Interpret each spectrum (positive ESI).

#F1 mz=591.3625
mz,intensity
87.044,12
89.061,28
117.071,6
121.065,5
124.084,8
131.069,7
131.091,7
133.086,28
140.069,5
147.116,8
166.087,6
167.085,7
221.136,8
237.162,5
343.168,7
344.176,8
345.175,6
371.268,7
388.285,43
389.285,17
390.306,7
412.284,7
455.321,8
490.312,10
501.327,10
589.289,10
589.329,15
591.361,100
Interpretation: Fragments with one fitting formula: 147.116 C11H15+, 121.065 C8H9O+, 87.044 C4H7O2+. Retention time: 3.1 min.

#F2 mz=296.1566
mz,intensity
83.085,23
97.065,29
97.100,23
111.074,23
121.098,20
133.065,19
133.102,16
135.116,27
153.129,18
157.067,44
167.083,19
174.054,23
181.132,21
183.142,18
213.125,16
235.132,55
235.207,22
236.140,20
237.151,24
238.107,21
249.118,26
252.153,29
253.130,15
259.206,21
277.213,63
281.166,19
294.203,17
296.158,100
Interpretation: Fragments with one fitting formula: 83.085 C6H11+. Retention time: 3.1 min.

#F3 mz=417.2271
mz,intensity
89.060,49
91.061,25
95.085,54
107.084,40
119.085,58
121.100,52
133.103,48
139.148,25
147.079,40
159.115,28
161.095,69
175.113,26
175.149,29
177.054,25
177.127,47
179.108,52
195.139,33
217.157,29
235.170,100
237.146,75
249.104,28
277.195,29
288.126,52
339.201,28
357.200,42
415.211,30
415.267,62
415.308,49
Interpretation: Tentative composition C24H33O6+. Retention time: 3.2 min.

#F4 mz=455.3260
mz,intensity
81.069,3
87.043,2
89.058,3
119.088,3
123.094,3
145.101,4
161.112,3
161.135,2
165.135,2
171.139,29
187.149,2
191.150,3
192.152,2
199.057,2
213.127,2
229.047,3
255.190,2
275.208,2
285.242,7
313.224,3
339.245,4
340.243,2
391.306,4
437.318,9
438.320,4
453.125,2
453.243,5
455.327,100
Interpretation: Fragments with one fitting formula: 171.139 C10H19O2+, 145.101 C11H13+, 87.043 C4H7O2+. Retention time: 3.5 min.

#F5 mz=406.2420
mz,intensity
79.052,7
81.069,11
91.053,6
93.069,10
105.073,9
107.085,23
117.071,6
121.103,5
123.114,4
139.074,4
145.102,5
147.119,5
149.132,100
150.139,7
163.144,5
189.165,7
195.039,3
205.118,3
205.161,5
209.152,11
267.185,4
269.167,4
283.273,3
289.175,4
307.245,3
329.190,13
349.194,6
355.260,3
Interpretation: Tentative composition C19H36NO8+. This scan alone may not settle the call. Retention time: 3.6 min.
Peak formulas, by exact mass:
149.132 C11H17+
107.085 C8H11+
81.069 C6H9+

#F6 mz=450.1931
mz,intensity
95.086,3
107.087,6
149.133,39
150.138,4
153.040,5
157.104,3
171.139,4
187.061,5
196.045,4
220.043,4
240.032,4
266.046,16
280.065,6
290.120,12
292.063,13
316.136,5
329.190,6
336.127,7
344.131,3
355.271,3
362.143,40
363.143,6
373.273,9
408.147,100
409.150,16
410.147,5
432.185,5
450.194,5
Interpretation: Precursor loses C3H6 to 408.147. Fragments with one fitting formula: 149.133 C11H17+. Retention time: 3.6 min.

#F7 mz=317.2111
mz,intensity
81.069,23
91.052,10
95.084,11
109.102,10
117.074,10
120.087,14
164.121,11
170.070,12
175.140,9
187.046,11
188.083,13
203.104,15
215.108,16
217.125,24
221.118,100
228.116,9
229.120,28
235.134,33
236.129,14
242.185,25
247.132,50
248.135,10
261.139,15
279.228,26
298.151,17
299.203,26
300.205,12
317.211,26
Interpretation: Ion C20H29O3+, likely [M+H]+ of C20H28O3; structure open. Retention time: 3.7 min.

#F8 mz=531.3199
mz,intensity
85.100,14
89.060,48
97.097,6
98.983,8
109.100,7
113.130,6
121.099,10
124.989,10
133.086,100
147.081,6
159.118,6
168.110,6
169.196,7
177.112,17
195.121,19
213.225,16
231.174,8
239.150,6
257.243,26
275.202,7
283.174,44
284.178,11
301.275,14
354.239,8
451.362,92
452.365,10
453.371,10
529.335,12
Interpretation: [M+H]+ of C24H50O10S; a weak lead is CCCCCCCCCCCCOCCOCCOCCOCCOCCOCCOS(=O)(=O)O or something close to it. Retention time: 3.7 min.
Peak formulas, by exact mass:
451.362 C24H51O7+ loss of SO3
239.150 C10H23O6+
231.174 C16H23O+
195.121 C12H19S+
177.112 C8H17O4+
147.081 C10H11O+
133.086 C6H13O3+
89.060 C4H9O2+
85.100 C6H13+
Ranked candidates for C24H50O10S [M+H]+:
CCCCCCCCCCCCOCCOCCOCCOCCOCCOCCOS(=O)(=O)O (0.53)
something else (0.47)

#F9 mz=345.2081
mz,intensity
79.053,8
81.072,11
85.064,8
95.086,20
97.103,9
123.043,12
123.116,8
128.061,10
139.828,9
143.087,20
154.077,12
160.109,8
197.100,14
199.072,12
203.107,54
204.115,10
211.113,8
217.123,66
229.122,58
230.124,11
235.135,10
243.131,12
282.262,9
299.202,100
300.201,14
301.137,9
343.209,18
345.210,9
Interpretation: Precursor loses CH2O2 to 299.202. Fragments with one fitting formula: 123.116 C9H15+, 95.086 C7H11+. Retention time: 3.8 min.

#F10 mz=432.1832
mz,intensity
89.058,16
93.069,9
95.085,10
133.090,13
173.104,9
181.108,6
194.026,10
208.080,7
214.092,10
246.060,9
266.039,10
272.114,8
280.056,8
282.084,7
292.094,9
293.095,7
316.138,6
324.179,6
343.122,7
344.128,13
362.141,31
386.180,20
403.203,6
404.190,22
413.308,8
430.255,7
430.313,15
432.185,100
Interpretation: Fragments with one fitting formula: 93.069 C7H9+. Retention time: 3.8 min.

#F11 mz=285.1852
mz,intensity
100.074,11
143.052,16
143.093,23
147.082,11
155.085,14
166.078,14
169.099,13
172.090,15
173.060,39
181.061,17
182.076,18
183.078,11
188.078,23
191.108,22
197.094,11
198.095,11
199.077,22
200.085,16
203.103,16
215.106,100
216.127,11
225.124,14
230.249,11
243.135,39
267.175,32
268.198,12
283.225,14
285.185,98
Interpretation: Ion formula C19H25O2+; adduct and structure open. Retention time: 4.2 min.

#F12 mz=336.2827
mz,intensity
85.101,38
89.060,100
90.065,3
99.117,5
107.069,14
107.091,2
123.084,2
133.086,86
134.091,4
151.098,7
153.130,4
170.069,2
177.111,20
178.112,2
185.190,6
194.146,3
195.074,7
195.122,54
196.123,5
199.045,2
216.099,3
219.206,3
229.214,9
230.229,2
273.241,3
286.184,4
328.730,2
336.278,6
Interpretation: Ion C18H39O5+, likely [M+H]+ of C18H38O5; structure open. Class: Organooxygen compounds. What was isolated is the M+1 isotope of that ion. Retention time: 4.3 min.

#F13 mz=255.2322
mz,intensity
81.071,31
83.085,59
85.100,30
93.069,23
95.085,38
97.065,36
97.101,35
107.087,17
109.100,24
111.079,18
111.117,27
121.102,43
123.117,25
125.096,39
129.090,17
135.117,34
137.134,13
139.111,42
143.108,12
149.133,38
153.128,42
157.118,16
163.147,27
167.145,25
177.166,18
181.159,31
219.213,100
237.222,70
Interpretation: Ion formula C16H31O2+; adduct and structure open. Retention time: 4.3 min.
Peak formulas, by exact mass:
181.159 C12H21O+ loss of C4H10O
153.128 C10H17O+ loss of C6H14O
135.117 C10H15+ loss of C6H16O2
125.096 C8H13O+ loss of C8H18O
123.117 C9H15+ loss of C7H16O2
121.102 C9H13+ loss of C7H18O2
111.117 C8H15+ loss of C8H16O2
111.079 C7H11O+ loss of C9H20O
109.100 C8H13+ loss of C8H18O2
97.101 C7H13+ loss of C9H18O2
97.065 C6H9O+ loss of C10H22O
95.085 C7H11+ loss of C9H20O2
93.069 C7H9+ loss of C9H22O2
83.085 C6H11+ loss of C10H20O2
81.071 C6H9+ loss of C10H22O2

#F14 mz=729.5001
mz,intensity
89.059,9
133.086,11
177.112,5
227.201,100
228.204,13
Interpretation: Likely CCCCCCCCCCCC(=O)OCCOCCOCCOCCOCCOCCOCCOCCOCCOCCOCCOCCO or a close isomer (C36H72O14, [M+H]+). Retention time: 4.5 min.
Peak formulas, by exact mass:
227.201 C14H27O2+
177.112 C8H17O4+
133.086 C6H13O3+
89.059 C4H9O2+
Ranked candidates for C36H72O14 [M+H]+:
CCCCCCCCCCCC(=O)OCCOCCOCCOCCOCCOCCOCCOCCOCCOCCOCCOCCO (0.74)
something else (0.26)

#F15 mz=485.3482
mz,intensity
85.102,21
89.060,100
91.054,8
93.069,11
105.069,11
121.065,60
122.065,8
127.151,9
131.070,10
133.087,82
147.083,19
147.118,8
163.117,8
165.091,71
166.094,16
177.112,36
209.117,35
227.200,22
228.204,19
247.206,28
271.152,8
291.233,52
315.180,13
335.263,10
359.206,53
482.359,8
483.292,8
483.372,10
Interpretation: [M+H]+ of C27H48O7; a weak lead is CCCCCCCCCc1ccc(OCCOCCOCCOCCOCCOCCO)cc1 or something close to it. Class: Benzene and substituted derivatives. Retention time: 4.8 min.
Peak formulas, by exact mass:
359.206 C18H31O7+ loss of C9H18
315.180 C16H27O6+ loss of C11H22O
291.233 C19H31O2+ loss of C8H18O5
247.206 C17H27O+
227.200 C14H27O2+
209.117 C12H17O3+
165.091 C10H13O2+
131.070 C6H11O3+
121.065 C8H9O+
105.069 C8H9+
93.069 C7H9+
91.054 C7H7+
85.102 C6H13+
Ranked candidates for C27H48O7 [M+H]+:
CCCCCCCCCc1ccc(OCCOCCOCCOCCOCCOCCO)cc1 (0.12)
CCCCCCC(C)(C)c1ccc(OCCOCCOCCOCCOCCOCCO)cc1 (0.12)
something else (0.76)

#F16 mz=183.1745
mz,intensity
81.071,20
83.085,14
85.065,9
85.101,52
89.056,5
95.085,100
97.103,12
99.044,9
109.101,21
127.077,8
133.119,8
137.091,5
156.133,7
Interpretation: [M+H-H2O]+ of C12H24O2; a weak lead is Dodecanoic acid, CCCCCCCCCCCC(=O)O or something close to it. Retention time: 5.0 min.
Peak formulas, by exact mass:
109.101 C8H13+ loss of C4H10O
95.085 C7H11+ loss of C5H12O
85.101 C6H13+ loss of C6H10O
85.065 C5H9O+ loss of C7H14
83.085 C6H11+ loss of C6H12O
Ranked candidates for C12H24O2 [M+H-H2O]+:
Dodecanoic acid, CCCCCCCCCCCC(=O)O (0.61)
something else (0.39)

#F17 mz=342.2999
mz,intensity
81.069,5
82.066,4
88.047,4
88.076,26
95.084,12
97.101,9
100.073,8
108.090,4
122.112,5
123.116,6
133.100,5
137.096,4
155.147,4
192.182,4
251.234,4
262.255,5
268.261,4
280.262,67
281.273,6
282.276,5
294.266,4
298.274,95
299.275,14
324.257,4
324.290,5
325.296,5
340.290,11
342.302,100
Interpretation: Ion formula C20H40NO3+; adduct and structure open. This scan alone may not settle the call. Retention time: 5.4 min.
Peak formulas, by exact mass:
342.302 C20H40NO3+ (precursor)
324.290 C20H38NO2+ loss of H2O
298.274 C18H36NO2+ loss of C2H4O
123.116 C9H15+
97.101 C7H13+
88.076 C4H10NO+
81.069 C6H9+

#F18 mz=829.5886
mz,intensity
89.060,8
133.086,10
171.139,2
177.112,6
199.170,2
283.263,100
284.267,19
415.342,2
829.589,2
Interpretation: Tentative composition C42H85O15+. Retention time: 5.7 min.
Peak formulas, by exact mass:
829.589 C42H85O15+ (precursor)
283.263 C18H35O2+
177.112 C8H17O4+
133.086 C6H13O3+
89.060 C4H9O2+

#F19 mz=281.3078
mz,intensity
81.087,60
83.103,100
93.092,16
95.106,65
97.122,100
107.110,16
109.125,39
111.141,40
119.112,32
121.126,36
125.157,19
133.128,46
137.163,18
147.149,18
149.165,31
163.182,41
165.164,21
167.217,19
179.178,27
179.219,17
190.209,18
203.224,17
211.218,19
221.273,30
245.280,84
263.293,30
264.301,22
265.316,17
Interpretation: No annotation. Retention time: 6.1 min.

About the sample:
Organism: Homo sapiens
Mass spectrometer: maXis
Study design: Stool or swab samples from American Gut Project participants were compared by dietary plant diversity: people eating more than 30 types of plants per week versus fewer than 10. Untargeted LC-MS data were processed with MZmine for feature-based molecular networking.
Sample metadata: method: maXis QTOF LC-MS
Project: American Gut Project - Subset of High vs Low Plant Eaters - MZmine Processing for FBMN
